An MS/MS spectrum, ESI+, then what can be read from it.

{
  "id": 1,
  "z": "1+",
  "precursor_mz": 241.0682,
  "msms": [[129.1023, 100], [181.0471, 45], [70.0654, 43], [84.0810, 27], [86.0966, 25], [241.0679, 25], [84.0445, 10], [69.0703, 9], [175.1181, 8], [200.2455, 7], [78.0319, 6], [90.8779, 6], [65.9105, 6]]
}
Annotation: Mass differences fit C2H4O2 to 181.0471. By mass alone: 84.0445 C4H6NO+, 70.0654 C4H8N+, 69.0703 C5H9+. Ranked ion formulas (unconfirmed): C7H17N2O3S2+ (80% of fragment height). RT 2.8 min.

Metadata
Species: Escherichia coli
Acquired on: Q Exactive
Preparation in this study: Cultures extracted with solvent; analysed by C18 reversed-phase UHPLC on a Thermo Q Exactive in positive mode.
Method: C18 RP-UHPLC positive, Q Exactive
Title: cheese cultures - Jan 2018
